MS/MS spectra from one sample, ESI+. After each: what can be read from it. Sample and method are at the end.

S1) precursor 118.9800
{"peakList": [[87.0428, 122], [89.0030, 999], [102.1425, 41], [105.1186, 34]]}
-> Reads as inorganic or metal-containing ion. This scan alone may not settle the call. Retention time: 13.7 min.

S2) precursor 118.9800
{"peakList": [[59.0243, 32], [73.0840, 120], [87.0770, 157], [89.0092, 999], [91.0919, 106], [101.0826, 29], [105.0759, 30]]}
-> Reads as inorganic or metal-containing ion. This scan alone may not settle the call. Retention time: 13.8 min.

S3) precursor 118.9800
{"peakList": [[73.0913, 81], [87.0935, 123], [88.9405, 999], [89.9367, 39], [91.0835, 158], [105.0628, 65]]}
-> Reads as inorganic or metal-containing ion. This scan alone may not settle the call. Retention time: 13.8 min.

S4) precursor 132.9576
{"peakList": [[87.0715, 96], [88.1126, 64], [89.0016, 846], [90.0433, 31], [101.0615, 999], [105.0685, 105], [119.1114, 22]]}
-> Reads as inorganic or metal-containing ion. This scan alone may not settle the call. Retention time: 13.7 min.

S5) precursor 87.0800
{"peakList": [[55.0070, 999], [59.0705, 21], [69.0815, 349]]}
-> Tentative composition C5H11O+. Much of the strong signal is not assigned to this ion. Retention time: 13.8 min.

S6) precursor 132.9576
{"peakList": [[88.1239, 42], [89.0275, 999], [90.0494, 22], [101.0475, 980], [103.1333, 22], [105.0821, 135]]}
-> Reads as inorganic or metal-containing ion. This scan alone may not settle the call. Retention time: 13.7 min.

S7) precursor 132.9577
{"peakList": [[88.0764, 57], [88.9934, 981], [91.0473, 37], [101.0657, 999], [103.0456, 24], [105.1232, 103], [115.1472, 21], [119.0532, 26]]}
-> Reads as inorganic or metal-containing ion. This scan alone may not settle the call. Retention time: 13.8 min.

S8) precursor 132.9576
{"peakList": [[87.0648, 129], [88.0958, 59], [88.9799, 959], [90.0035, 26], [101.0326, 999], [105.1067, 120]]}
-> Reads as inorganic or metal-containing ion. This scan alone may not settle the call. Retention time: 13.8 min.

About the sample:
Organism or sample type: Homo sapiens
Mass spectrometer: LTQ Orbitrap Velos (Thermo Scientific)
Material: maternal plasma
Dataset: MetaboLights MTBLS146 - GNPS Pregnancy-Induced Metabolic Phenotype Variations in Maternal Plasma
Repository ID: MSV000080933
